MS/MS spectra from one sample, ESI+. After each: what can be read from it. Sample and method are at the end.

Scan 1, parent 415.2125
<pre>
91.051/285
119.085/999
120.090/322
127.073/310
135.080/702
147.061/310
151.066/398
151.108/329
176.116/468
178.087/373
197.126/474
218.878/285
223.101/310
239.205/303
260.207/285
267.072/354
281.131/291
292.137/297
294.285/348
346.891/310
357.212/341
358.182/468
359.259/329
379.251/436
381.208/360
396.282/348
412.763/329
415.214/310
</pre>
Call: Composition C24H31O6+; not identified further. This scan alone may not settle the call. Some main peaks are unassigned, so the spectrum may be mixed. Observed at 5.4 min.

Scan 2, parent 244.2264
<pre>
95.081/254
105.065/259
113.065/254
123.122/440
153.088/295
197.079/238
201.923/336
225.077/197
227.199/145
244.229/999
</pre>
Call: Composition C14H30NO2+; not identified further. This scan alone may not settle the call. Some main peaks are unassigned, so the spectrum may be mixed. Observed at 5.5 min.

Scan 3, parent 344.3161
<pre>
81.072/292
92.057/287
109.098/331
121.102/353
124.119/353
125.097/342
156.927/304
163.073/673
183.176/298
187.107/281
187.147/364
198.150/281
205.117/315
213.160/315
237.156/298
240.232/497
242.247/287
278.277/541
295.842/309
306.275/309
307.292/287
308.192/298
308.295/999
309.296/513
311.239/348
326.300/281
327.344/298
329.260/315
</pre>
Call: Composition C20H42NO3+; not identified further. Some main peaks are unassigned, so the spectrum may be mixed. Observed at 5.5 min.

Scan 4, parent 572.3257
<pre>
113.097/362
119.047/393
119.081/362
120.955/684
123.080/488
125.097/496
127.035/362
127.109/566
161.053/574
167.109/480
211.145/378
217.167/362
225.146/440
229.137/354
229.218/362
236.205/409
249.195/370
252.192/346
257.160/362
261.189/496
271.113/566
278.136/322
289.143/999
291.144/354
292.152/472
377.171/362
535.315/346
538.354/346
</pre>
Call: Low-mass fragments fit 125.097 C8H13O+, 113.097 C7H13O+. Observed at 5.6 min.

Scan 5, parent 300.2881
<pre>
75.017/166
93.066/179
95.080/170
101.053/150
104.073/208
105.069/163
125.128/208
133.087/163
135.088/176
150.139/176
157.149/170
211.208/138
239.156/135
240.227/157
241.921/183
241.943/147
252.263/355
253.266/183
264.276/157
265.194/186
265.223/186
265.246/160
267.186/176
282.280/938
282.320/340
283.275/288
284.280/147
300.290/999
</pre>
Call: Ion formula probably C18H38NO2+. Some main peaks are unassigned, so the spectrum may be mixed. Observed at 5.6 min.

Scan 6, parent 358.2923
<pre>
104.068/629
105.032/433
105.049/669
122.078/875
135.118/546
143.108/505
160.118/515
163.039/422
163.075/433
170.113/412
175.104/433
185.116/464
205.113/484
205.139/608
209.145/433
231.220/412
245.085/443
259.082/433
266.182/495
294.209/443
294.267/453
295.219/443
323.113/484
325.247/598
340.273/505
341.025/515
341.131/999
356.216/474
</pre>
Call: Ion formula probably C20H40NO4+. This scan alone may not settle the call. Some main peaks are unassigned, so the spectrum may be mixed. Observed at 5.7 min.

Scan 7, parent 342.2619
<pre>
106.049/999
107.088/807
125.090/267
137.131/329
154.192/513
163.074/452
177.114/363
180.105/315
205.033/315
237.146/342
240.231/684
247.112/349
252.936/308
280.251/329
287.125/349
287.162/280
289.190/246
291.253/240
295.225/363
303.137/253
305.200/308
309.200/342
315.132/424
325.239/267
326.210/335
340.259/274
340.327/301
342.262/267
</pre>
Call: Ion formula probably C19H36NO4+. This ion alone may not settle the call. Some main peaks are unassigned, so the spectrum may be mixed. Observed at 5.8 min.

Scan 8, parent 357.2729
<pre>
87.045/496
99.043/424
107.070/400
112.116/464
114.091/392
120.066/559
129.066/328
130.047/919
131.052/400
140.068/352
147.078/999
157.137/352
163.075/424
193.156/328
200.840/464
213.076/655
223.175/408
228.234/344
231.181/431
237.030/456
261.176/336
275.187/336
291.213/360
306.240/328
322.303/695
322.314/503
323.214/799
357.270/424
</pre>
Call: Composition C19H37N2O4+; not identified further. This scan alone may not settle the call. Some main peaks are unassigned, so the spectrum may be mixed. Observed at 5.8 min.

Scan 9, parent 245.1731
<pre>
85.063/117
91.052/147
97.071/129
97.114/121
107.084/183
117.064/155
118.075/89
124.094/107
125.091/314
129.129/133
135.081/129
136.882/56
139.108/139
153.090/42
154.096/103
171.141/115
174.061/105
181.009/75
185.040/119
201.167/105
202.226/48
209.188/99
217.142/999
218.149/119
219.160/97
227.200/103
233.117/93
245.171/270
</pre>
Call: Ion formula probably C13H25O4+. This scan alone may not settle the call. Some main peaks are unassigned, so the spectrum may be mixed. Observed at 5.8 min.

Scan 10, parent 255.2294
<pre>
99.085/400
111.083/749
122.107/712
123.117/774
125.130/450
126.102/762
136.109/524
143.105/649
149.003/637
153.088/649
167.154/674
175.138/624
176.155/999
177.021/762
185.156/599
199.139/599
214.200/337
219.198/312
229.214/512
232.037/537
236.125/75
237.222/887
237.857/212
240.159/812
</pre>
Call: Composition C16H31O2+; not identified further. This scan alone may not settle the call. Some main peaks are unassigned, so the spectrum may be mixed. Observed at 5.9 min.

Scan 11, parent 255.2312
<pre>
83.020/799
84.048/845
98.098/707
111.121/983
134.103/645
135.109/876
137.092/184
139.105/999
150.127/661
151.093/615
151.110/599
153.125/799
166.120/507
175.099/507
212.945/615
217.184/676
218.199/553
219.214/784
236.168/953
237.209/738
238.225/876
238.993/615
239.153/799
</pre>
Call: Ion formula probably C16H31O2+. This scan alone may not settle the call. Some main peaks are unassigned, so the spectrum may be mixed. Observed at 5.9 min.

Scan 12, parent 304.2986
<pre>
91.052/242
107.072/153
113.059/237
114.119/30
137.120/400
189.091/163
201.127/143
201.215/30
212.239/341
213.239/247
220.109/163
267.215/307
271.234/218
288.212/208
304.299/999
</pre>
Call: Ion formula probably C21H38N+. Observed at 5.9 min.

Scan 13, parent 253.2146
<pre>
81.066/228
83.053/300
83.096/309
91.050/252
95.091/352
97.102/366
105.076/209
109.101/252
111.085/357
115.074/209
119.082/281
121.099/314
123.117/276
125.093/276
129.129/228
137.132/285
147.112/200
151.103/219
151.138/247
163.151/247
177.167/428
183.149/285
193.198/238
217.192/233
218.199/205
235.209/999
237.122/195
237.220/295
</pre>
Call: Composition C16H29O2+; not identified further. This scan alone may not settle the call. Some main peaks are unassigned, so the spectrum may be mixed. Observed at 5.9 min.

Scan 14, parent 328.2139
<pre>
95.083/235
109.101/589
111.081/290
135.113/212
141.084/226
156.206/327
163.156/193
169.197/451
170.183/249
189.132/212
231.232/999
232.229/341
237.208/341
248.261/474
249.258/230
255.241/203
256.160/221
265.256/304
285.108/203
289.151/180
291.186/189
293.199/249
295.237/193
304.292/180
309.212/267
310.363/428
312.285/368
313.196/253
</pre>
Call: Low-mass fragments fit 163.156 C6H19N4O+, 109.101 C8H13+. Observed at 6.0 min.

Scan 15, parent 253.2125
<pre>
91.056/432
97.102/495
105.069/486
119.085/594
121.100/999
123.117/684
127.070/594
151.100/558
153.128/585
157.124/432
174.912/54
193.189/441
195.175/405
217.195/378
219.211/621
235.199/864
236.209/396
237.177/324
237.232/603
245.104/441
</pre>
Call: Not annotated. Observed at 6.0 min.

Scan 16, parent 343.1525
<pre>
98.974/78
105.032/296 [C7H5O+]
106.034/68
109.097/60
113.137/73
116.864/81
127.122/70
137.130/71
145.067/73
163.041/72
163.076/999 [C10H11O2+]
164.080/166
165.079/61
188.141/81
191.183/100
199.043/66
209.801/84
240.219/73
245.164/96
251.167/85
268.722/80
275.190/65
280.226/61
281.135/67
296.294/66
296.345/106
318.144/68
341.348/200
</pre>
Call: Tentatively Di(propylene glycol) dibenzoate, CC(COCC(C)OC(=O)c1ccccc1)OC(=O)c1ccccc1 or a related isomer (C20H22O5, [M+H]+). Observed at 6.1 min.
Possible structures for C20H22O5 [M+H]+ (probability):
43% Di(propylene glycol) dibenzoate, CC(COCC(C)OC(=O)c1ccccc1)OC(=O)c1ccccc1
6% 3-(3-benzoyloxypropoxy)propyl benzoate, O=C(OCCCOCCCOC(=O)c1ccccc1)c1ccccc1
6% 2-(2-benzoyloxypropoxy)propyl benzoate, CC(COC(=O)c1ccccc1)OCC(C)OC(=O)c1ccccc1
45% other

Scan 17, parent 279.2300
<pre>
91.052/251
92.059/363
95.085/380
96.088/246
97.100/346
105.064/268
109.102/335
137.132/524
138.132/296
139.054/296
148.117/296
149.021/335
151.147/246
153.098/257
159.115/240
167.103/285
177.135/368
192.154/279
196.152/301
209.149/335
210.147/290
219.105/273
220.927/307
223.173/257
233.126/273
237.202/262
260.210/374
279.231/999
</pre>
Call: Composition C18H31O2+; not identified further. This scan alone may not settle the call. Some main peaks are unassigned, so the spectrum may be mixed. Observed at 6.1 min.

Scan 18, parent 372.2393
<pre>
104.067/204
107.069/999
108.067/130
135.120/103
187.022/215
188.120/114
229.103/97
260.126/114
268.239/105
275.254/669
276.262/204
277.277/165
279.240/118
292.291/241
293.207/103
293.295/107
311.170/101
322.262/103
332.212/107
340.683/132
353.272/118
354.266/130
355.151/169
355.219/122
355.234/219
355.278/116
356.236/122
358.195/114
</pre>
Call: Ion formula probably C16H38NO6S+. This scan alone may not settle the call. Some main peaks are unassigned, so the spectrum may be mixed. Observed at 6.2 min.

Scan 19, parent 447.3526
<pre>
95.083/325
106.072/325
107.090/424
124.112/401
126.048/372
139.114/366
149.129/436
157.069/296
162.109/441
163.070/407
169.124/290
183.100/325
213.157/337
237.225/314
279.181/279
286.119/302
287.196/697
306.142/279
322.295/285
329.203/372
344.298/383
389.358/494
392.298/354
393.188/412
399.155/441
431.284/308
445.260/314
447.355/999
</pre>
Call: Ion formula probably C25H48N2NaO3+. This ion alone may not settle the call. Some main peaks are unassigned, so the spectrum may be mixed. Observed at 6.2 min.

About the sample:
Organism or sample type: Homo sapiens
Mass spectrometer: maXis
Treatment: personal products resumed
Method: C18 positive ESI, maXis Q-TOF
Clinical group: healthy
Time: week 9
Material: skin swab, Face
Dataset: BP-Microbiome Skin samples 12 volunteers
